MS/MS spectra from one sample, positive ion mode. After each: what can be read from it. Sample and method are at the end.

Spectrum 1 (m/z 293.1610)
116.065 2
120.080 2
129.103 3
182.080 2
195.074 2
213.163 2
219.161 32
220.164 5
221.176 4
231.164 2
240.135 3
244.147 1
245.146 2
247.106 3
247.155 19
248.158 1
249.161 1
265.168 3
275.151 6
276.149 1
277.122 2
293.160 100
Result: Best ion formula, uncertain: C14H21N4O3+. (p = 0.78). Retention time: 74 s.
Annotated peaks: 120.080 C8H10N+ (C6H11N3O3 lost); 129.103 C6H13N2O+ (C8H8N2O2 lost); 182.080 C9H12NO3+ (C5H9N3 lost); 219.161 C12H19N4+ (C2H2O3 lost); 221.176 C12H21N4+ (C2O3 lost); 240.135 C11H18N3O3+ (C3H3N lost); 247.106 C13H15N2O3+ (CH6N2 lost); 247.155 C13H19N4O+ (CH2O2 lost); 265.168 C13H21N4O2+ (CO lost); 275.151 C14H19N4O2+ (H2O lost); 293.160 precursor

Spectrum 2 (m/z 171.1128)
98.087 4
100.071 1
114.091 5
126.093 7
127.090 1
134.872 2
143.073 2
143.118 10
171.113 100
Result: Likely formula C8H14N2O2 ([M+H]+, ion C8H15N2O2+). (p = 0.89). Retention time: 74 s.
Possible structures for C8H14N2O2 [M+H]+ (probability): 2-methyl-5-propan-2-yl-2,5-dihydropyrazine-3,6-diol, CC1N=C(O)C(C(C)C)N=C1O, p=0.31; N-[(2-oxoazepan-1-yl)methyl]formamide, O=CNCN1CCCCCC1=O, p=0.04; not listed, p=0.65
Annotated peaks: 114.091 C6H12NO+ (C2H3NO lost); 126.093 C7H12NO+ (CH3NO lost); 143.118 C7H15N2O+ (CO lost); 171.113 precursor

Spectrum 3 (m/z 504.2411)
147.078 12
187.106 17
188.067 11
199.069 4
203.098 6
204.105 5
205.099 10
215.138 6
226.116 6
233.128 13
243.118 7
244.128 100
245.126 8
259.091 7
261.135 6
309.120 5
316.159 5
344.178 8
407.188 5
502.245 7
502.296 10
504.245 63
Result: Likely formula C24H33N5O7 ([M+H]+, ion C24H34N5O7+). (p = 0.89). Retention time: 74 s.
Possible structures for C24H33N5O7 [M+H]+ (probability): NC(=O)CCC(NC(=O)C1CCCN1C(=O)C(Cc1ccc(O)cc1)NC(=O)C1CCCN1)C(=O)O (in silico), p=0.16; NC(=O)CCC(NC(=O)C1CCCN1C(=O)C1CCCN1C(=O)C(N)Cc1ccc(O)cc1)C(=O)O (in silico), p=0.03; not listed, p=0.81
Annotated peaks: 188.067 C6H10N3O4+; 215.138 C10H19N2O3+; 233.128 C13H17N2O2+; 244.128 C10H18N3O4+; 259.091 C10H15N2O6+; 316.159 C12H22N5O5+ (C12H12O2 lost); 407.188 C19H27N4O6+ (C5H7NO lost); 504.245 precursor

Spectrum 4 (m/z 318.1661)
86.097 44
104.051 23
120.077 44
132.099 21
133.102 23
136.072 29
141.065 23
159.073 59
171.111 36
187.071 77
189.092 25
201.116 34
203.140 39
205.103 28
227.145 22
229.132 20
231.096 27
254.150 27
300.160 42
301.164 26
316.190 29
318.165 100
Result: Best ion formula, uncertain: C13H24N3O6+. This scan alone may not settle the call. (p = 0.71). Retention time: 78 s.
Possible structures for C13H23N3O6 [M+H]+ (probability): Glu-Gly-Ile, CCC(C)C(NC(=O)CNC(=O)C(N)CCC(=O)O)C(=O)O, p=0.11; Glu-Gly-Leu, CC(C)CC(NC(=O)CNC(=O)C(N)CCC(=O)O)C(=O)O, p=0.03; not listed, p=0.86
Annotated peaks: 86.097 C5H12N+; 104.051 C7H6N+; 120.077 C3H10N3O2+ (C10H14O4 lost); 133.102 C10H13+ (C3H11N3O6 lost); 136.072 C3H10N3O3+ (C10H14O3 lost); 141.065 C6H9N2O2+ (C7H15NO4 lost); 171.111 C8H15N2O2+ (C5H9NO4 lost); 187.071 C7H11N2O4+ (C6H13NO2 lost); 189.092 C12H13O2+ (CH11N3O4 lost); 203.140 C9H19N2O3+ (C4H5NO3 lost); 231.096 C9H15N2O5+ (C4H9NO lost); 254.150 C12H20N3O3+ (CH2O2 + H2O lost); 318.165 precursor

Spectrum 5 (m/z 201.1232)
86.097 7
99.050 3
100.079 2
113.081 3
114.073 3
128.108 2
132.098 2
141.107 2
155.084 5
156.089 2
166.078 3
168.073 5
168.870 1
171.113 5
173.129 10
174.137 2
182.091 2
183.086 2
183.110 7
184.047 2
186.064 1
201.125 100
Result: Ion formula C9H17N2O3+; adduct and structure open. This scan alone may not settle the call. Retention time: 79 s.

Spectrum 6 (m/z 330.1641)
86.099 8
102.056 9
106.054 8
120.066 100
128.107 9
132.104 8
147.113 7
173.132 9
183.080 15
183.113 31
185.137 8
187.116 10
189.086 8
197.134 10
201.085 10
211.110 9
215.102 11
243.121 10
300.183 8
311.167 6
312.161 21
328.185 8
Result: Best ion formula, uncertain: C14H24N3O6+. This scan alone may not settle the call. (p = 0.72). Retention time: 80 s.
Annotated peaks: 102.056 C4H8NO2+; 120.066 C4H10NO3+; 128.107 C7H14NO+; 147.113 C6H15N2O2+ (C8H9NO4 lost); 173.132 C13H17+ (CH7N3O6 lost); 183.080 C13H11O+ (CH13N3O5 lost); 183.113 C9H15N2O2+ (C5H9NO4 lost); 189.086 C7H13N2O4+ (C7H11NO2 lost); 201.085 C8H13N2O4+ (C6H11NO2 lost); 215.102 C9H15N2O4+ (C5H9NO2 lost); 243.121 C12H19O5+ (C2H5N3O lost)

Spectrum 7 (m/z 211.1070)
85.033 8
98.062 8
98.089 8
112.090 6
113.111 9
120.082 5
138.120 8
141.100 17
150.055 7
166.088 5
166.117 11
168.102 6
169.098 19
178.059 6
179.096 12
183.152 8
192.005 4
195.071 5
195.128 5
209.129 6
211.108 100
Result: Best ion formula, uncertain: C10H15N2O3+. This scan alone may not settle the call. Retention time: 80 s.

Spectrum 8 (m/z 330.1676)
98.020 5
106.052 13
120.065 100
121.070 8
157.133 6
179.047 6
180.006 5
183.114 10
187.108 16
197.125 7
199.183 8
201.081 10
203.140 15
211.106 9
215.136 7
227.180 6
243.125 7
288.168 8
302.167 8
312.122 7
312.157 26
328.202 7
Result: Best ion formula, uncertain: C14H24N3O6+. This scan alone may not settle the call. (p = 0.69). Retention time: 81 s.
Annotated peaks: 120.065 C4H10NO3+; 157.133 C8H17N2O+ (C6H7NO5 lost); 183.114 C9H15N2O2+ (C5H9NO4 lost); 187.108 C8H15N2O3+ (C6H9NO3 lost); 203.140 C9H19N2O3+ (C5H5NO3 lost); 211.106 C10H15N2O3+ (C4H9NO3 lost); 243.125 C12H19O5+ (C2H5N3O lost); 312.157 C14H22N3O5+ (H2O lost)

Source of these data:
Organism or sample type: Staphylococcus epidermidis
Instrument: maXis
Setting: healthy human skin isolate
Material: bacterial culture supernatant extract
Extract: methanol
Medium: Tryptic Soy Broth
Study: Staphylococcus healthy skin isolates
